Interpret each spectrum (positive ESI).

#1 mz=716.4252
strong: 151.0750 [C9H11O2+] 191.1426 [C13H19O+] 207.1376 [C13H19O2+]. medium: 135.0802 [C9H11O+]. weak: 117.0920 128.9533 133.0855 137.0956 [C9H13O+] 149.0957 [C10H13O+] 161.1310 163.1475 [C12H19+] 164.9204 165.0909 [C10H13O2+] 179.1437 184.0732 189.1264 [C13H17O+] 630.9894 690.1721.
-> Best ion formula, uncertain: C42H58N3O7+. Estimated probability 0.67. Elutes at 9.9 min.
Possible structures for C42H57N3O7 [M+H]+ (probability): Cc1cc(C(C)(C)C)c(O)c(C)c1Cn1c(=O)n(Cc2c(C)cc(C(C)(C)C)c(O)c2C)c(=O)n(Cc2c(C)c(O)c(C(C)(C)C)c(O)c2C)c1=O (in silico) 16% | none of these 84%

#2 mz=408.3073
strong: 250.1777 [C13H25NNaO2+] 334.2703 [C19H37NNaO2+ loss of C3H6O2]. medium: 128.9529 137.0177 164.9202 248.1618 [C13H23NNaO2+] 249.1662 266.1717 [C13H25NNaO3+] 267.1751 268.8943 390.3706. weak: 169.0253 170.0213 200.2365 [C13H30N+] 235.9469 244.9339 253.2912 268.1759.
-> Best ion formula, uncertain: C22H43NNaO4+. This ion alone may not settle the call. Estimated probability 0.77. Elutes at 9.8 min.

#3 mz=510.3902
strong: 104.1066 [C5H14NO+] 510.3910 [precursor]. medium: 184.0730 [C5H15NO4P+]. weak: 124.9996 [C2H6O4P+] 492.3805.
-> Likely the lipid LPC O-18:0 (C26H56NO6P, [M+H]+). Estimated probability 0.75. Elutes at 10.0 min.

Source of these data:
Organism or sample type: Homo sapiens
Acquired on: LTQ Velos ETD
Material: blood plasma
Method: LC-MS/MS lipidomics positive mode
Clinical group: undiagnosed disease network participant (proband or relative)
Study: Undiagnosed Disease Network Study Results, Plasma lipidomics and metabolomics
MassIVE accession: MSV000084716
